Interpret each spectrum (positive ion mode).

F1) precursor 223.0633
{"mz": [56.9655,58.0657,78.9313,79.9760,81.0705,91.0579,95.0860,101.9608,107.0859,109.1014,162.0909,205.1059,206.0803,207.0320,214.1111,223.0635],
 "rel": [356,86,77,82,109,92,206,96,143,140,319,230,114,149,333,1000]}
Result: Fragments with one fitting formula: 107.0859 C8H11+, 95.0860 C7H11+, 81.0705 C6H9+, 58.0657 C3H8N+. No confident formula. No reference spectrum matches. Retention 4.7 min.

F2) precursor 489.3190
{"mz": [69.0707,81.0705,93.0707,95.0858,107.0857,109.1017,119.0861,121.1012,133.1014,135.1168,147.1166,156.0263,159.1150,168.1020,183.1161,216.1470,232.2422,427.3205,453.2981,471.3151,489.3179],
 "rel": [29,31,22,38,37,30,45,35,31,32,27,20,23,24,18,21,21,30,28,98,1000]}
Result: Ion C27H46NaO6+, likely [M+Na]+ of C27H46O6; structure open. Likely class: Steroids and steroid derivatives. Estimated probability 0.95. Retention 4.5 min.
Peaks: m/z 489.3179 precursor; m/z 183.1161 C14H15+; m/z 147.1166 C11H15+; m/z 135.1168 C10H15+; m/z 133.1014 C10H13+; m/z 121.1012 C9H13+; m/z 119.0861 C9H11+; m/z 109.1017 C8H13+; m/z 107.0857 C8H11+; m/z 95.0858 C7H11+; m/z 93.0707 C7H9+; m/z 81.0705 C6H9+; m/z 69.0707 C5H9+

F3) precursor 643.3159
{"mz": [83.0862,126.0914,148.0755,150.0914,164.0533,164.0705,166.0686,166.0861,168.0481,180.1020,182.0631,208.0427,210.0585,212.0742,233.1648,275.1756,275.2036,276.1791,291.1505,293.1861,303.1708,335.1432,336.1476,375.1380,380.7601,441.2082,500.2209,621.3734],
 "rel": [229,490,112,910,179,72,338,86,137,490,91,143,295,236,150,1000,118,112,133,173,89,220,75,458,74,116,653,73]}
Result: Ion C33H47N4O7S+, likely [M+H]+ of C33H46N4O7S; structure open. Estimated probability 0.76. Retention 4.5 min.
Peaks: m/z 500.2209 C26H34N3O5S+ loss of C7H13NO2; m/z 441.2082 C24H31N3O3S+•; m/z 375.1380 C19H23N2O4S+; m/z 303.1708 C17H23N2O3+; m/z 293.1861 C16H25N2O3+; m/z 275.2036 C15H31O2S+; m/z 275.1756 C16H23N2O2+; m/z 233.1648 C14H21N2O+; m/z 212.0742 C10H14NO2S+; m/z 210.0585 C10H12NO2S+; m/z 208.0427 C10H10NO2S+; m/z 182.0631 C9H12NOS+; m/z 180.1020 C10H14NO2+; m/z 168.0481 C8H10NOS+; m/z 166.0861 C9H12NO2+; m/z 166.0686 C9H12NS+; m/z 164.0705 C9H10NO2+; m/z 164.0533 C9H10NS+; m/z 150.0914 C9H12NO+; m/z 148.0755 C9H10NO+; m/z 126.0914 C7H12NO+; m/z 83.0862 C6H11+

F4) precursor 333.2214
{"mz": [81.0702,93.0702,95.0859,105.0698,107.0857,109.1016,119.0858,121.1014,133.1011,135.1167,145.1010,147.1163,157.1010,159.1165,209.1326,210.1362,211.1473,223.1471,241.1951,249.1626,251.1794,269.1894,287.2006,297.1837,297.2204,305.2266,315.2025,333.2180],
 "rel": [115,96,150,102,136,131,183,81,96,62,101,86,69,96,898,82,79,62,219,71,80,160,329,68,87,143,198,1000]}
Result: Neutral losses: CO to 305.2266. Fragments with one fitting formula: 159.1165 C12H15+, 157.1010 C12H13+, 145.1010 C11H13+, 135.1167 C10H15+, 133.1011 C10H13+, 121.1014 C9H13+, 119.0858 C9H11+, 109.1016 C8H13+, 107.0857 C8H11+, 105.0698 C8H9+, 95.0859 C7H11+, 93.0702 C7H9+, 81.0702 C6H9+. No confident formula. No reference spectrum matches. Retention 4.0 min.

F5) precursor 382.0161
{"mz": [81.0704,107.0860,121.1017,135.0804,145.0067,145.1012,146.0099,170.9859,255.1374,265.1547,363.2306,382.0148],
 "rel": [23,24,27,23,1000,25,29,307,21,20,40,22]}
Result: [M+H]+ of C14H11N3O6S2, probably 5'-Carboxy meloxicam, CN1C(C(=O)Nc2ncc(C(=O)O)s2)=C(O)c2ccccc2S1(=O)=O. Likely class: Benzothiazines. Estimated probability 0.77. Retention 4.2 min.
Peaks: m/z 382.0148 precursor; m/z 170.9859 C5H3N2O3S+ from *C(=O)Nc1ncc(C(=O)O)s1; m/z 145.0067 C4H5N2O2S+ from *Nc1ncc(C(=O)O)s1
Candidates for C14H11N3O6S2 [M+H]+, with the chance of each: 5'-Carboxy meloxicam, CN1C(C(=O)Nc2ncc(C(=O)O)s2)=C(O)c2ccccc2S1(=O)=O, p=0.77; something else, p=0.23

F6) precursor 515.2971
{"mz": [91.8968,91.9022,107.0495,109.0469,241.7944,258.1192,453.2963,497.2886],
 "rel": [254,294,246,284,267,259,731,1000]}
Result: Tentative composition C28H44NaO7+. Retention 4.4 min.

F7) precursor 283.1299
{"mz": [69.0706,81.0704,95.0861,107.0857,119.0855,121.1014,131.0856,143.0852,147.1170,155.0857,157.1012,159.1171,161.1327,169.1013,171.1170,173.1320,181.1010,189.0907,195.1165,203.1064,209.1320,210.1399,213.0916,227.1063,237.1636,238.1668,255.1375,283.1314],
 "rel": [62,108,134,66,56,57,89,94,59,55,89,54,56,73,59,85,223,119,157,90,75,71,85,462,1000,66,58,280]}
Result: Tentative composition C16H20NaO3+. Estimated probability 0.54. Retention 4.6 min.
Peaks: m/z 283.1314 precursor; m/z 227.1063 C15H15O2+ loss of CH5NaO; m/z 213.0916 C14H13O2+ loss of C2H7NaO; m/z 209.1320 C16H17+ loss of H3NaO3; m/z 203.1064 C13H15O2+ loss of C3H5NaO; m/z 195.1165 C15H15+ loss of CH5NaO3; m/z 189.0907 C12H13O2+ loss of C4H7NaO; m/z 181.1010 C14H13+ loss of C2H7NaO3; m/z 173.1320 C13H17+ loss of C3H3NaO3; m/z 171.1170 C13H15+ loss of C3H5NaO3; m/z 169.1013 C13H13+ loss of C3H7NaO3; m/z 161.1327 C12H17+ loss of C4H3NaO3; m/z 159.1171 C12H15+ loss of C4H5NaO3; m/z 157.1012 C12H13+ loss of C4H7NaO3; m/z 155.0857 C12H11+ loss of C4H9NaO3; m/z 147.1170 C11H15+ loss of C5H5NaO3; m/z 143.0852 C11H11+ loss of C5H9NaO3; m/z 131.0856 C10H11+ loss of C6H9NaO3; m/z 121.1014 C9H13+ loss of C7H7NaO3; m/z 119.0855 C9H11+ loss of C7H9NaO3; m/z 107.0857 C8H11+ loss of C8H9NaO3; m/z 95.0861 C7H11+ loss of C9H9NaO3; m/z 81.0704 C6H9+; m/z 69.0706 C5H9+

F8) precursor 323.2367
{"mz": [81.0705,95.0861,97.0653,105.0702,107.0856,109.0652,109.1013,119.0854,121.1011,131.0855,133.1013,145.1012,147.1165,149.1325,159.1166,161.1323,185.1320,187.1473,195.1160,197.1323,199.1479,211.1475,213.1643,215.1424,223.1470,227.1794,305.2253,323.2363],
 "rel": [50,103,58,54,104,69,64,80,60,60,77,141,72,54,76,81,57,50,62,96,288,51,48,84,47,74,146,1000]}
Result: Tentative composition C23H31O+. Estimated probability 0.90. Retention 5.1 min.
Peaks: m/z 323.2363 precursor; m/z 227.1794 C17H23+ loss of C6H8O; m/z 215.1424 C15H19O+ loss of C8H12; m/z 213.1643 C16H21+ loss of C7H10O; m/z 211.1475 C16H19+ loss of C7H12O; m/z 199.1479 C15H19+ loss of C8H12O; m/z 197.1323 C15H17+ loss of C8H14O; m/z 185.1320 C14H17+ loss of C9H14O; m/z 161.1323 C12H17+ loss of C11H14O; m/z 159.1166 C12H15+ loss of C11H16O; m/z 149.1325 C11H17+ loss of C12H14O; m/z 147.1165 C11H15+ loss of C12H16O; m/z 145.1012 C11H13+ loss of C12H18O; m/z 133.1013 C10H13+ loss of C13H18O; m/z 131.0855 C10H11+ loss of C13H20O; m/z 121.1011 C9H13+; m/z 119.0854 C9H11+; m/z 109.1013 C8H13+; m/z 109.0652 C7H9O+; m/z 107.0856 C8H11+; m/z 105.0702 C8H9+; m/z 97.0653 C6H9O+; m/z 95.0861 C7H11+; m/z 81.0705 C6H9+

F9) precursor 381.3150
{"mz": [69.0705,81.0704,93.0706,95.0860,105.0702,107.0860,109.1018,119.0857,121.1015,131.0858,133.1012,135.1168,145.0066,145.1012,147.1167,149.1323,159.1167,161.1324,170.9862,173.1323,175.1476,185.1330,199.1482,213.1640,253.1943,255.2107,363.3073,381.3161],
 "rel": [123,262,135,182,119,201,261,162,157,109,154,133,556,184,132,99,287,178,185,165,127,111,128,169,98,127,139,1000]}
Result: The ion is C27H41O+. Estimated probability 0.91. Retention 4.4 min.
Peaks: m/z 381.3161 precursor; m/z 255.2107 C19H27+ loss of C8H14O; m/z 213.1640 C16H21+ loss of C11H20O; m/z 199.1482 C15H19+ loss of C12H22O; m/z 185.1330 C14H17+ loss of C13H24O; m/z 175.1476 C13H19+; m/z 173.1323 C13H17+; m/z 161.1324 C12H17+; m/z 159.1167 C12H15+; m/z 149.1323 C11H17+; m/z 147.1167 C11H15+; m/z 145.1012 C11H13+; m/z 135.1168 C10H15+; m/z 133.1012 C10H13+; m/z 131.0858 C10H11+; m/z 121.1015 C9H13+; m/z 119.0857 C9H11+; m/z 109.1018 C8H13+; m/z 107.0860 C8H11+; m/z 105.0702 C8H9+; m/z 95.0860 C7H11+; m/z 93.0706 C7H9+; m/z 81.0704 C6H9+; m/z 69.0705 C5H9+
Candidates, with the chance of each: CC(C=CC1CC1C)C1CCC2C3=CC=C4CC(O)CCC4(C)C3CCC21C as [M+H]+, p=0.05; C=C(C)CC=CC(C)C1CCC2C3=CC=C4CC(O)CCC4(C)C3CCC21C as [M+H]+, p=0.05; Secalciferol, C=C1CCC(O)CC1=CC=C1CCCC2(C)C1CCC2C(C)CCC(O)C(C)(C)O as [M+H-2H2O]+, p=0.04; CC(CCC(O)C(C)(C)O)C1CCC2C3=CC=C4CC(O)CCC4(C)C3CCC21C as [M+H-2H2O]+, p=0.04; something else, p=0.82

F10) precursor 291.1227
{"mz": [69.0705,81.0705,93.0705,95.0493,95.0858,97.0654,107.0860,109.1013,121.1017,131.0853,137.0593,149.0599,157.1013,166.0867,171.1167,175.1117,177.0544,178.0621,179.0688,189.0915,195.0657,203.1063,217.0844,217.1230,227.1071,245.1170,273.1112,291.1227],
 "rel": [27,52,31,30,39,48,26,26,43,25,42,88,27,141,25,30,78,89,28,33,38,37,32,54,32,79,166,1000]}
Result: The ion is C16H19O5+. Estimated probability 0.99. Retention 4.5 min.
Peaks: m/z 291.1227 precursor; m/z 245.1170 C15H17O3+ loss of CH2O2; m/z 227.1071 C15H15O2+ loss of CH2O2 + H2O; m/z 217.1230 C14H17O2+ loss of C2H2O3; m/z 203.1063 C13H15O2+ loss of C3H4O3; m/z 195.0657 C10H11O4+ loss of C6H8O; m/z 189.0915 C12H13O2+ loss of C4H6O3; m/z 178.0621 C10H10O3+•; m/z 177.0544 C10H9O3+ loss of C6H10O2; m/z 175.1117 C12H15O+ loss of C4H4O4; m/z 171.1167 C13H15+ loss of C3H4O5; m/z 157.1013 C12H13+ loss of C4H6O5; m/z 149.0599 C9H9O2+ loss of C7H10O3; m/z 137.0593 C8H9O2+ loss of C8H10O3; m/z 131.0853 C10H11+ loss of C6H8O5; m/z 121.1017 C9H13+ loss of C7H6O5; m/z 109.1013 C8H13+ loss of C8H6O5; m/z 107.0860 C8H11+ loss of C8H8O5; m/z 97.0654 C6H9O+ loss of C10H10O4; m/z 95.0858 C7H11+ loss of C9H8O5; m/z 95.0493 C6H7O+ loss of C10H12O4; m/z 93.0705 C7H9+ loss of C9H10O5; m/z 81.0705 C6H9+; m/z 69.0705 C5H9+

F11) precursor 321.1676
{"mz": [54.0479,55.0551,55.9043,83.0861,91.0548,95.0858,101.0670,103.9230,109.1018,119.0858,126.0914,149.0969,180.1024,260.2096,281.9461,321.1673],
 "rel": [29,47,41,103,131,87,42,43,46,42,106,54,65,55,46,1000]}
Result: Fragments with one fitting formula: 149.0969 C10H13O+, 126.0914 C7H12NO+, 119.0858 C9H11+, 109.1018 C8H13+, 95.0858 C7H11+, 91.0548 C7H7+, 83.0861 C6H11+. No confident formula. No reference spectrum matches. Retention 4.5 min.

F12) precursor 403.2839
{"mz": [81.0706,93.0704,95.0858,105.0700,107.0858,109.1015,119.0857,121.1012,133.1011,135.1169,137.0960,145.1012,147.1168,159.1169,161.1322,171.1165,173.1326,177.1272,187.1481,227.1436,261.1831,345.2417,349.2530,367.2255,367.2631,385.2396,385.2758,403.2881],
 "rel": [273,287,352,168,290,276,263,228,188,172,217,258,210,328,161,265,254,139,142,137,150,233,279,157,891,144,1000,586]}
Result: Neutral losses: 2 H2O to 367.2631, 3 H2O to 349.2530. Fragments with one fitting formula: 173.1326 C13H17+, 171.1165 C13H15+, 161.1322 C12H17+, 159.1169 C12H15+, 147.1168 C11H15+, 145.1012 C11H13+, 137.0960 C9H13O+, 135.1169 C10H15+, 133.1011 C10H13+, 121.1012 C9H13+, 119.0857 C9H11+, 109.1015 C8H13+, 107.0858 C8H11+, 105.0700 C8H9+, 95.0858 C7H11+, 93.0704 C7H9+, 81.0706 C6H9+. No confident formula. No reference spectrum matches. Retention 4.6 min.

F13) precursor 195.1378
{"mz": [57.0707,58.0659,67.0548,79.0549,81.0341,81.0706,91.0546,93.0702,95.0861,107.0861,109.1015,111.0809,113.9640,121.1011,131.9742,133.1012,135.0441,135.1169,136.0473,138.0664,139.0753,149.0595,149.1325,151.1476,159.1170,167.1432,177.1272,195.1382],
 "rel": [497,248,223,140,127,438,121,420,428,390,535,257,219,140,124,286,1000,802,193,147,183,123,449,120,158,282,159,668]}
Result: Ion C12H19O2+, likely [M+H]+ of C12H18O2; structure open. Estimated probability 0.83. Retention 4.8 min.
Peaks: m/z 195.1382 precursor; m/z 177.1272 C12H17O+ loss of H2O; m/z 167.1432 C11H19O+ loss of CO; m/z 159.1170 C12H15+ loss of 2 H2O; m/z 151.1476 C11H19+ loss of CO2; m/z 149.1325 C11H17+ loss of CH2O2; m/z 139.0753 C8H11O2+ loss of C4H8; m/z 135.1169 C10H15+ loss of C2H4O2; m/z 133.1012 C10H13+ loss of C2H6O2; m/z 121.1011 C9H13+ loss of C3H6O2; m/z 111.0809 C7H11O+ loss of C5H8O; m/z 109.1015 C8H13+ loss of C4H6O2; m/z 107.0861 C8H11+ loss of C4H8O2; m/z 95.0861 C7H11+ loss of C5H8O2; m/z 93.0702 C7H9+ loss of C5H10O2; m/z 91.0546 C7H7+ loss of C5H12O2; m/z 81.0706 C6H9+ loss of C6H10O2; m/z 81.0341 C5H5O+ loss of C7H14O; m/z 79.0549 C6H7+ loss of C6H12O2; m/z 67.0548 C5H7+ loss of C7H12O2; m/z 57.0707 C4H9+ loss of C8H10O2

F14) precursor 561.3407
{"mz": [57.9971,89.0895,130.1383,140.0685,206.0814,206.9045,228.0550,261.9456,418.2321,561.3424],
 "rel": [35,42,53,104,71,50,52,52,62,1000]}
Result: Tentative composition C30H50NaO8+. This scan alone may not settle the call. Retention 4.2 min.

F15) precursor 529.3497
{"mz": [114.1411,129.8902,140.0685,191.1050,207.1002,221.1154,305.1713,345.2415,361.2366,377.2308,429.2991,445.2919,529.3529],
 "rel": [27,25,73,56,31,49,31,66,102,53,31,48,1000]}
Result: Tentative composition C30H50NaO6+. Estimated probability 0.75. Retention 4.9 min.
Peaks: m/z 529.3529 precursor; m/z 445.2919 C25H42NaO5+ loss of C5H8O; m/z 377.2308 C20H34NaO5+ loss of C10H16O; m/z 345.2415 C20H34NaO3+ loss of C10H16O3; m/z 221.1154 C11H18NaO3+; m/z 207.1002 C10H16NaO3+; m/z 191.1050 C10H16NaO2+

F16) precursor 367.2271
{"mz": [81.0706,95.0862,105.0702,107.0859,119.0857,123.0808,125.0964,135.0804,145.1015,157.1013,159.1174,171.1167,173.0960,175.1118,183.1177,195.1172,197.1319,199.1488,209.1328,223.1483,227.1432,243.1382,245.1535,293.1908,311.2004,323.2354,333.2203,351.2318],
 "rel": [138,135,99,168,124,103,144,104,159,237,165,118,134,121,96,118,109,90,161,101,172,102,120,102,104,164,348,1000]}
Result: Tentative composition C24H31O3+. Estimated probability 0.74. Retention 4.5 min.
Peaks: m/z 311.2004 C21H27O2+ loss of C3H4O; m/z 293.1908 C21H25O+ loss of C3H6O2; m/z 245.1535 C16H21O2+ loss of C8H10O; m/z 243.1382 C16H19O2+ loss of C8H12O; m/z 227.1432 C16H19O+ loss of C8H12O2; m/z 223.1483 C17H19+ loss of C7H12O3; m/z 209.1328 C16H17+ loss of C8H14O3; m/z 199.1488 C15H19+ loss of C9H12O3; m/z 197.1319 C15H17+ loss of C9H14O3; m/z 195.1172 C15H15+ loss of C9H16O3; m/z 183.1177 C14H15+ loss of C10H16O3; m/z 175.1118 C12H15O+ loss of C12H16O2; m/z 173.0960 C12H13O+ loss of C12H18O2; m/z 171.1167 C13H15+ loss of C11H16O3; m/z 159.1174 C12H15+; m/z 157.1013 C12H13+; m/z 145.1015 C11H13+; m/z 135.0804 C9H11O+; m/z 125.0964 C8H13O+; m/z 123.0808 C8H11O+; m/z 119.0857 C9H11+; m/z 107.0859 C8H11+; m/z 105.0702 C8H9+; m/z 95.0862 C7H11+; m/z 81.0706 C6H9+

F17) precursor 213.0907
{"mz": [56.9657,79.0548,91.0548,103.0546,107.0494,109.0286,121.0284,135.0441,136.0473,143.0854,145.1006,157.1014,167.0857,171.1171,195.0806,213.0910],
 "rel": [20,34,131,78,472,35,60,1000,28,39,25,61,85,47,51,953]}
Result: Tentatively Pinosylvin, Oc1cc(O)cc(C=Cc2ccccc2)c1 (C14H12O2, [M+H]+). Estimated probability 0.61. Retention 4.6 min.
Peaks: m/z 213.0910 precursor; m/z 195.0806 C14H11O+ loss of H2O; m/z 167.0857 C13H11+ loss of CH2O2; m/z 157.1014 C12H13+ loss of C2O2; m/z 135.0441 C8H7O2+ loss of C6H6; m/z 121.0284 C7H5O2+ loss of C7H8; m/z 107.0494 C7H7O+ loss of C7H6O; m/z 103.0546 C8H7+ loss of C6H6O2; m/z 91.0548 C7H7+ loss of C7H6O2
Candidates for C14H12O2 [M+H]+, with the chance of each: Pinosylvin, Oc1cc(O)cc(C=Cc2ccccc2)c1, p=0.61; 2-phenyl-2,3-dihydro-1-benzofuran-4-ol, Oc1cccc2c1CC(c1ccccc1)O2, p=0.04; something else, p=0.35

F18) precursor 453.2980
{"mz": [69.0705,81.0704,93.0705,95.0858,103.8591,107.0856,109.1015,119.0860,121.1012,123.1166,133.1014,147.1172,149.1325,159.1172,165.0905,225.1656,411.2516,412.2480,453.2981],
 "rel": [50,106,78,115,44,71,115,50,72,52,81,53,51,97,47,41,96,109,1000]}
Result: Tentative composition C27H42NaO4+. Another ion of the same compound would help confirm this. Estimated probability 0.88. Retention 4.9 min.
Peaks: m/z 453.2981 precursor; m/z 411.2516 C24H36NaO4+ loss of C3H6; m/z 165.0905 C10H13O2+; m/z 159.1172 C12H15+; m/z 149.1325 C11H17+; m/z 147.1172 C11H15+; m/z 133.1014 C10H13+; m/z 123.1166 C9H15+; m/z 121.1012 C9H13+; m/z 119.0860 C9H11+; m/z 109.1015 C8H13+; m/z 107.0856 C8H11+; m/z 95.0858 C7H11+; m/z 93.0705 C7H9+; m/z 81.0704 C6H9+; m/z 69.0705 C5H9+

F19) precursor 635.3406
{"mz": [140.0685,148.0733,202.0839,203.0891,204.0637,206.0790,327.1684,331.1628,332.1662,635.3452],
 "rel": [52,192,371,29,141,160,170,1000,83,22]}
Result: Formula candidates: C33H48N4NaO7+ (95% of fragment height). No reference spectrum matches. Retention 4.3 min.

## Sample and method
Source: Rattus norvegicus
Instrument: Q Exactive
This injection: time: time point 3; extract: methanol-water methanol-water (1:1); latitude and longitude as deposited: 42.06 N, 87.67 W; strain: Sprague Dawley; method: C18 reverse phase, positive mode, Q Exactive; treatment: prebiotic diet (GOS and polydextrose); sleep: ad libitum; material: feces
Title: ONR Primary - Stool and Plasma
Accession: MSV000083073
